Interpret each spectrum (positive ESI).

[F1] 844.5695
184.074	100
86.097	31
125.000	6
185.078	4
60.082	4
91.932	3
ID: Tentative composition C43H84NNaO11P+. This ion alone may not settle the call. Confidence 0.54. It comes off at 715 s.
Assigned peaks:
86.097 C5H12N+

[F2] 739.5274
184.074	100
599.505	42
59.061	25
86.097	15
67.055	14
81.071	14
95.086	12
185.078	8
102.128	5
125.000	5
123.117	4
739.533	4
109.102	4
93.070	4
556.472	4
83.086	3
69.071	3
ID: Low-mass fragments fit 95.086 C7H11+, 86.097 C5H12N+, 81.071 C6H9+, 67.055 C5H7+, 59.061 C2H7N2+. No formula scored well. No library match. It comes off at 723 s.

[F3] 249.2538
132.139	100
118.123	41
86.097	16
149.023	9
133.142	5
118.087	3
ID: Low-mass fragments fit 132.139 C7H18NO+, 118.123 C6H16NO+. No formula scored well. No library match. It comes off at 712 s.

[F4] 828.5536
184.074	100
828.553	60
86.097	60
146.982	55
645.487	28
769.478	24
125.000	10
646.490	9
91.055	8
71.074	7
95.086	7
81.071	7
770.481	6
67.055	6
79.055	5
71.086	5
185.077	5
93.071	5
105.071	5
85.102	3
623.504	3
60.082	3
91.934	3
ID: Tentative composition C46H80NNaO8P+. Likely class: Glycerophospholipids. Confidence 0.85. It comes off at 724 s.
Assigned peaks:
828.553 C46H80NNaO8P+ (precursor)
769.478 C43H71NaO8P+
146.982 C2H5NaO4P+
105.071 C8H9+
95.086 C7H11+
93.071 C7H9+
91.055 C7H7+
86.097 C5H12N+
81.071 C6H9+
79.055 C6H7+
71.086 C5H11+
67.055 C5H7+

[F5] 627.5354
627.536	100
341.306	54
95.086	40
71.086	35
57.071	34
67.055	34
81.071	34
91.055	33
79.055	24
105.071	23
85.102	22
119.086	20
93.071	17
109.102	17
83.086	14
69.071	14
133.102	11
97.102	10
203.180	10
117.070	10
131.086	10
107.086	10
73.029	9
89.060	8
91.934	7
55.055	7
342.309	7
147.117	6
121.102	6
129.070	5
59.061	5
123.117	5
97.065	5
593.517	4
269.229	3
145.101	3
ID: Tentative composition C41H71O4+. Confidence 0.51. It comes off at 728 s.
Assigned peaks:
627.536 C41H71O4+ (precursor)
341.306 C21H41O3+
269.229 C20H29+
203.180 C15H23+
147.117 C11H15+
145.101 C11H13+
133.102 C10H13+
131.086 C10H11+
129.070 C10H9+
123.117 C9H15+
121.102 C9H13+
119.086 C9H11+
117.070 C9H9+
109.102 C8H13+
107.086 C8H11+
105.071 C8H9+
97.102 C7H13+
97.065 C6H9O+
95.086 C7H11+
93.071 C7H9+
91.055 C7H7+
85.102 C6H13+
83.086 C6H11+
81.071 C6H9+
79.055 C6H7+
73.029 C3H5O2+
71.086 C5H11+
69.071 C5H9+
67.055 C5H7+
57.071 C4H9+
55.055 C4H7+

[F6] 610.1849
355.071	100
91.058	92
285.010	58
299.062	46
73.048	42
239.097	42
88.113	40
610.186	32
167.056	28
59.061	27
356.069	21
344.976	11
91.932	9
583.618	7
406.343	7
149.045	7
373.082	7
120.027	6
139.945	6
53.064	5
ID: Reads as siloxane background ion. Confidence 0.95. It comes off at 715 s.

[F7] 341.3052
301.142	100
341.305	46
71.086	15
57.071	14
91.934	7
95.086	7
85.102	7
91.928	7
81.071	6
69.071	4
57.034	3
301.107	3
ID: The ion is C21H41O3+. Much of the strong signal is not assigned to this ion. It comes off at 725 s.

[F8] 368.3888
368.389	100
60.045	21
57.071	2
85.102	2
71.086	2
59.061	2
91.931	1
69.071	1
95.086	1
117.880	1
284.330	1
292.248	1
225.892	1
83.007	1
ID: [M+H]+ of C24H49NO; a weak lead is N-docosylacetamide, CCCCCCCCCCCCCCCCCCCCCCNC(C)=O or something close to it. Likely class: Carboxylic acids and derivatives. Confidence 0.54. It comes off at 727 s.
Candidates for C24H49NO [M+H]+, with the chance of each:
0.54 N-docosylacetamide, CCCCCCCCCCCCCCCCCCCCCCNC(C)=O
0.46 other
Assigned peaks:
368.389 C24H50NO+ (precursor)
95.086 C7H11+
85.102 C6H13+
71.086 C5H11+
69.071 C5H9+
60.045 C2H6NO+
57.071 C4H9+

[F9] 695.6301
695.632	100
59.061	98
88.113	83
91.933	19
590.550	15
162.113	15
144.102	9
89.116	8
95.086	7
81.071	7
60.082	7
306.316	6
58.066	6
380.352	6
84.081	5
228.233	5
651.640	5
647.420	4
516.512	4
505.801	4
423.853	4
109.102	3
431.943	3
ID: Tentative composition C42H83N2O5+. This scan alone may not settle the call. Confidence 0.71. It comes off at 728 s.
Assigned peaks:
695.632 C42H83N2O5+ (precursor)
651.640 C41H83N2O3+
590.550 C38H72NO3+
380.352 C24H46NO2+
306.316 C21H40N+
228.233 C14H30NO+
162.113 C7H16NO3+
144.102 C7H14NO2+
95.086 C7H11+
88.113 C5H14N+
84.081 C5H10N+
81.071 C6H9+
60.082 C3H10N+
59.061 C2H7N2+
58.066 C3H8N+

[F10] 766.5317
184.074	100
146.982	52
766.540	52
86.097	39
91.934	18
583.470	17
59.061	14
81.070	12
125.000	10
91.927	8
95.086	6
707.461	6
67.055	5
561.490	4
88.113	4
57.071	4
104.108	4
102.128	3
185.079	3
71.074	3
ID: Tentative composition C41H78NNaO8P+. Likely class: Glycerophospholipids. Confidence 0.77. It comes off at 719 s.
Assigned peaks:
766.540 C41H78NNaO8P+ (precursor)
707.461 C38H69NaO8P+
146.982 C2H5NaO4P+
95.086 C7H11+
88.113 C5H14N+
86.097 C5H12N+
81.070 C6H9+
67.055 C5H7+

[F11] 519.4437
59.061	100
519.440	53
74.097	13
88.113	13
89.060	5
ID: Tentative composition C31H60NaO4+. This ion alone may not settle the call. Much of the strong signal is not assigned to this ion. It comes off at 718 s.

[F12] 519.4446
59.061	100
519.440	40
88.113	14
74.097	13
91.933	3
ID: Low-mass fragments fit 88.113 C5H14N+, 74.097 C4H12N+, 59.061 C2H7N2+. No formula scored well. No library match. It comes off at 698 s.

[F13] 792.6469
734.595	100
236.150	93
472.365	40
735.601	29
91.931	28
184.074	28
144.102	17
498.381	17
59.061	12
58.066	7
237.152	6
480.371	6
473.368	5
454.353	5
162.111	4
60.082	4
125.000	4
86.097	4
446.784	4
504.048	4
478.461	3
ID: Low-mass fragments fit 59.061 C2H7N2+, 58.066 C3H8N+. No formula scored well. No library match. It comes off at 716 s.

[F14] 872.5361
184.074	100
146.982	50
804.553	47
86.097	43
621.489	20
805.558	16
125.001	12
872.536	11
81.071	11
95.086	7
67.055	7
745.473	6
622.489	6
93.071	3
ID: Low-mass fragments fit 95.086 C7H11+, 86.097 C5H12N+, 81.071 C6H9+, 67.055 C5H7+. No formula scored well. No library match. It comes off at 698 s.

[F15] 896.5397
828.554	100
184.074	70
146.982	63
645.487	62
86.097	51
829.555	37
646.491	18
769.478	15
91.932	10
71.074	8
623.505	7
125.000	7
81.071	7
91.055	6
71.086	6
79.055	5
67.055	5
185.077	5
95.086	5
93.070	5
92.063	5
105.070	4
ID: Low-mass fragments fit 95.086 C7H11+, 91.055 C7H7+, 86.097 C5H12N+, 81.071 C6H9+, 79.055 C6H7+, 71.086 C5H11+, 67.055 C5H7+. No formula scored well. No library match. It comes off at 727 s.

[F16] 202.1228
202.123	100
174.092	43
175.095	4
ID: [M+H]+ of C13H15NO; best candidate, uncertain: 6-ethoxy-2,4-dimethylquinoline, CCOc1ccc2nc(C)cc(C)c2c1. Likely class: Quinolines and derivatives. Confidence 0.67. It comes off at 706 s.
Candidates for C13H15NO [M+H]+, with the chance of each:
0.67 6-ethoxy-2,4-dimethylquinoline, CCOc1ccc2nc(C)cc(C)c2c1
0.33 other
Assigned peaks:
202.123 C13H16NO+ (precursor)
174.092 C11H12NO+

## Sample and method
Organism: Homo sapiens
Mass spectrometer: Q-Exactive
Preparation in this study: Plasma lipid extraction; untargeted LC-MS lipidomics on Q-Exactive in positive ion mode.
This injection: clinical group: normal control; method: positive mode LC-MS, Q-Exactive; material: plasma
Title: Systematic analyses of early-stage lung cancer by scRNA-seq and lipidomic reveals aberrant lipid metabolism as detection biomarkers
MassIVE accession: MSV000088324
